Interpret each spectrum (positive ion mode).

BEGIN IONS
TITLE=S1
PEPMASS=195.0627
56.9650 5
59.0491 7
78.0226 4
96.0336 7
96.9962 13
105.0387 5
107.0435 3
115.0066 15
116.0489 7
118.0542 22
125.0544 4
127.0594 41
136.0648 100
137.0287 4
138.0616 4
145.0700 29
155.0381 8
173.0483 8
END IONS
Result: Low-mass fragments fit 116.0489 C8H6N+, 59.0491 C3H7O+. Retention time: 308 s.

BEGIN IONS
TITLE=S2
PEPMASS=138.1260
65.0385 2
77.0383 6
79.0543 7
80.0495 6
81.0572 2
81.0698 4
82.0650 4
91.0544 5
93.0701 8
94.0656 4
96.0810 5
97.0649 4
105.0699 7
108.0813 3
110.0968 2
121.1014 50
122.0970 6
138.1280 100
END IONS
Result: Low-mass fragments fit 121.1014 C9H13+, 96.0810 C6H10N+, 93.0701 C7H9+, 82.0650 C5H8N+, 81.0698 C6H9+, 80.0495 C5H6N+, 79.0543 C6H7+. Retention time: 334 s.

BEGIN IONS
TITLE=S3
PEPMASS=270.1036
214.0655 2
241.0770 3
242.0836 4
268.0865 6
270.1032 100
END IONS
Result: C18H12N3+; most likely C18H11N3 as [M+H]+. No structure assigned. (p = 0.90). Retention time: 583 s.
Possible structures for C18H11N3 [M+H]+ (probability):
0.11 12-Deoxyascididemin, c1ccc2c(c1)Nc1cc3cccnc3c3nccc-2c13
0.03 c1ccc2c(c1)[nH]c1c3cccnc3c3cccnc3c21
0.03 c1ccc2c(c1)[nH]c1cc3c(ccc4ccncc43)nc12
0.83 something else
Peak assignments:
270.1032 C18H12N3+ precursor
242.0836 C17H10N2+•
241.0770 C17H9N2+ loss of CH3N

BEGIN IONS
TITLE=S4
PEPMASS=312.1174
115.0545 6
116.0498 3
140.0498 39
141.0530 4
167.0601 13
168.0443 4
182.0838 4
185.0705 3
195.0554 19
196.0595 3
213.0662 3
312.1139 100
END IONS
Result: Formula candidates: C13H18N3O6+ (score 0.17, explains 100%). Low-mass fragments fit 116.0498 C8H6N+, 115.0545 C9H7+. Retention time: 601 s.

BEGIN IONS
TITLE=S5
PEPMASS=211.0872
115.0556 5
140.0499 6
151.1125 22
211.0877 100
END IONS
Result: Ion formula probably C13H11N2O+. Retention time: 665 s.

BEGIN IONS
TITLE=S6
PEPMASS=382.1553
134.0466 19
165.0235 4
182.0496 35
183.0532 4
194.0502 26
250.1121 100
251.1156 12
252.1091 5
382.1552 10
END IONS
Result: Likely CSc1nc(NCC=C(C)C)c2ncn(C3OC(CO)C(O)C3O)c2n1 (C16H23N5O4S, [M+H]+). Class: Purine nucleosides. (p = 0.74). Retention time: 669 s.
Possible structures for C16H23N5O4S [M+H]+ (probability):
0.74 CSc1nc(NCC=C(C)C)c2ncn(C3OC(CO)C(O)C3O)c2n1
0.26 something else
Peak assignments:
382.1552 C16H24N5O4S+ precursor
252.1091 C10H14N5O3+
250.1121 C11H16N5S+
194.0502 C7H8N5S+
182.0496 C6H8N5S+
134.0466 C5H4N5+

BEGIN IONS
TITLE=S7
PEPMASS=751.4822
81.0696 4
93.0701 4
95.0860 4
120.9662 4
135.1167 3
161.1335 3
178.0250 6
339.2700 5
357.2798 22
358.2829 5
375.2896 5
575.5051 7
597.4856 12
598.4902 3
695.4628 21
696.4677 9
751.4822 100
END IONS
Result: Low-mass fragments fit 161.1335 C12H17+, 135.1167 C10H15+, 95.0860 C7H11+, 93.0701 C7H9+, 81.0696 C6H9+. Retention time: 1010 s.

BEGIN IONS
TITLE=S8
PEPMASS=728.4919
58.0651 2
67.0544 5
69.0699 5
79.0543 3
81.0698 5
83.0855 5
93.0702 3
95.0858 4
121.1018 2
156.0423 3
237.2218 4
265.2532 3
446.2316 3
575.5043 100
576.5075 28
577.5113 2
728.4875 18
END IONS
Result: Low-mass fragments fit 81.0698 C6H9+, 69.0699 C5H9+, 67.0544 C5H7+. Retention time: 1081 s.

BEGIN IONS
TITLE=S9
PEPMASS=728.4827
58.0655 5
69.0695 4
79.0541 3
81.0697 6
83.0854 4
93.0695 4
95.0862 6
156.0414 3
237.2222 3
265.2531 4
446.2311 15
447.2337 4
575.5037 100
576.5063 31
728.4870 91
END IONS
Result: Low-mass fragments fit 95.0862 C7H11+, 81.0697 C6H9+. Retention time: 1125 s.

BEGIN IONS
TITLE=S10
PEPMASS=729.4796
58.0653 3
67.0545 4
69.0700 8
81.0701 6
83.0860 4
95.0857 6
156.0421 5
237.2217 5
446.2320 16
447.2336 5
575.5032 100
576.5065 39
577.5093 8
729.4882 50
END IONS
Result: Low-mass fragments fit 95.0857 C7H11+, 81.0701 C6H9+, 69.0700 C5H9+. Retention time: 1130 s.

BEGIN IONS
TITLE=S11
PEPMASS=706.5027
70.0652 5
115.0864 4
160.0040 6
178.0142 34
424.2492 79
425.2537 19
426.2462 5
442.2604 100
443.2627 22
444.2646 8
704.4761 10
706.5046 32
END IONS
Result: Ion formula probably C39H73NNaO6S+. (p = 0.62). Retention time: 1145 s.
Peak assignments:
706.5046 C39H73NNaO6S+ precursor
424.2492 C21H39NNaO4S+
70.0652 C4H8N+

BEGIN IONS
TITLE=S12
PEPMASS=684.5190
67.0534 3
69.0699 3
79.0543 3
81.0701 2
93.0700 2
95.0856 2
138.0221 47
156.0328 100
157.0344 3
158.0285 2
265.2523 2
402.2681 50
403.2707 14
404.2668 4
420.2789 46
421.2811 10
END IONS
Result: Ion formula probably C39H74NO6S+. A better scan would help confirm this. (p = 0.67). Retention time: 1146 s.
Peak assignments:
420.2789 C21H42NO5S+
402.2681 C21H40NO4S+
156.0328 C3H10NO4S+
138.0221 C3H8NO3S+

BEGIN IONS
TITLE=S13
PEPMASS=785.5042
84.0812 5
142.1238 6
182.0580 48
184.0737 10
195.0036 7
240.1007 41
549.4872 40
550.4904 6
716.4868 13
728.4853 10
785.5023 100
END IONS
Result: Low-mass fragments fit 142.1238 C8H16NO+, 84.0812 C5H10N+. Retention time: 1168 s.

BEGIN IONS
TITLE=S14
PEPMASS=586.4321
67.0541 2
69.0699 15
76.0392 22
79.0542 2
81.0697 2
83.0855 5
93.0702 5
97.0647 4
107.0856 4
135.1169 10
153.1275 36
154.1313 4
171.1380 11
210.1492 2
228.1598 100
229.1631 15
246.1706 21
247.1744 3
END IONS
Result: Ion formula probably C32H60NO8+. (p = 0.51). Retention time: 1176 s.
Peak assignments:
246.1706 C12H24NO4+
228.1598 C12H22NO3+
171.1380 C10H19O2+
153.1275 C10H17O+
135.1169 C10H15+
107.0856 C8H11+
97.0647 C6H9O+
93.0702 C7H9+
83.0855 C6H11+
76.0392 C2H6NO2+
69.0699 C5H9+

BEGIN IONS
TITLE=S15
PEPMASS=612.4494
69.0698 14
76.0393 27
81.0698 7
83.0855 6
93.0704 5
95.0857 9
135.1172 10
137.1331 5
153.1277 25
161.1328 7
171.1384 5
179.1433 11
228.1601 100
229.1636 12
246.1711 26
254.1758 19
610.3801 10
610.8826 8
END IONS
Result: Formula candidates: C34H62NO8+ (score 0.30, explains 87%). Low-mass fragments fit 161.1328 C12H17+, 135.1172 C10H15+, 95.0857 C7H11+, 83.0855 C6H11+, 81.0698 C6H9+, 76.0393 C2H6NO2+, 69.0698 C5H9+. Retention time: 1207 s.

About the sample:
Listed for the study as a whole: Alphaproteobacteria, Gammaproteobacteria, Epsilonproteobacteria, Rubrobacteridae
Acquired on: maXis
Preparation in this study: Cultures (100 mL, mostly ASW/HD 1:10) grown 3-5 days; biomass extracted with acetone, reconstituted in acetonitrile; UPLC C18 column, positive ESI, Bruker maXis HD QToF, data-dependent MS/MS.
Sample: extract: acetone extract of biomass; method: C18 reversed phase, positive ESI, maXis QToF; material: bacterial cells
Dataset: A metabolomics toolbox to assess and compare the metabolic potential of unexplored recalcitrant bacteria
